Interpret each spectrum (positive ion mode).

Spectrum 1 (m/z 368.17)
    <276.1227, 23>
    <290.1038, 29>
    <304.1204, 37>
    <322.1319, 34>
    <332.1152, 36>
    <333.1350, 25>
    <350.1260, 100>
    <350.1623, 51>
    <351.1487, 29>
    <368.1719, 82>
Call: No confident match or formula. tR 222 s.

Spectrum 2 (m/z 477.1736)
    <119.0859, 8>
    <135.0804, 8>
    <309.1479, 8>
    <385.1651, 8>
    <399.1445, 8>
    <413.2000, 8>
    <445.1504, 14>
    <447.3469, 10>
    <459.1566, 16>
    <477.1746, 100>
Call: Fragments with one fitting formula: 135.0804 C9H11O+, 119.0859 C9H11+. tR 351 s.

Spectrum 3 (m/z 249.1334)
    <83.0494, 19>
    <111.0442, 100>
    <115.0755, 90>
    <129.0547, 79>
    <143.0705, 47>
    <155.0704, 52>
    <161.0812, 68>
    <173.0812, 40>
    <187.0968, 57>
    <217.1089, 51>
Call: Fragments with one fitting formula: 173.0812 C8H13O4+, 161.0812 C7H13O4+, 143.0705 C7H11O3+, 129.0547 C6H9O3+, 115.0755 C6H11O2+, 83.0494 C5H7O+. tR 286 s.

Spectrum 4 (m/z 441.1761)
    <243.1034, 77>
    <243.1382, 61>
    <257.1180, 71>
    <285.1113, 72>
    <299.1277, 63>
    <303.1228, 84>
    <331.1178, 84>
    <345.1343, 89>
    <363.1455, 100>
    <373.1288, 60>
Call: Reads as calcium adduct ion (CaC17H36NO7Cl+). (p = 0.68). tR 365 s.

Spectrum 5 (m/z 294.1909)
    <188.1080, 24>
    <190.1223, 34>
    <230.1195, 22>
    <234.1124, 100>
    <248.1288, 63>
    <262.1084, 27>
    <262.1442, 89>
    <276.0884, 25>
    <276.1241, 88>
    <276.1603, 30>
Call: Not annotated. tR 286 s.

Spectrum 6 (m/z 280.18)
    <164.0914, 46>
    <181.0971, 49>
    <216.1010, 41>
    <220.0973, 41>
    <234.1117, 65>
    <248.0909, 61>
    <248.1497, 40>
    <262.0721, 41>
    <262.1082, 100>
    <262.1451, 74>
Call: No confident match or formula. tR 207 s.

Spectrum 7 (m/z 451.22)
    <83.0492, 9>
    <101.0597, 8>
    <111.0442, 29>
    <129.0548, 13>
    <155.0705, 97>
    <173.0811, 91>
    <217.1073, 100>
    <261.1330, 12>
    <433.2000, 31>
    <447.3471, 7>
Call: Fragments with one fitting formula: 173.0811 C8H13O4+, 155.0705 C8H11O3+, 129.0548 C6H9O3+, 111.0442 C6H7O2+, 101.0597 C5H9O2+, 83.0492 C5H7O+. tR 355 s.

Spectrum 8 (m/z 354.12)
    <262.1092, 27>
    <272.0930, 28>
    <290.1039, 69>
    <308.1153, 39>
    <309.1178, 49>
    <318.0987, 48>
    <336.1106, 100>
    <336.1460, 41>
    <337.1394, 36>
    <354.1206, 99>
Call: No confident match or formula. tR 145 s.

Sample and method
Source given for the study: environmental samples
Instrument: Q Exactive
Sample metadata: method: C18 reverse phase, positive ESI, Q Exactive; material: seawater dissolved organic matter; extract: PPL solid-phase extraction, methanol elution
Project: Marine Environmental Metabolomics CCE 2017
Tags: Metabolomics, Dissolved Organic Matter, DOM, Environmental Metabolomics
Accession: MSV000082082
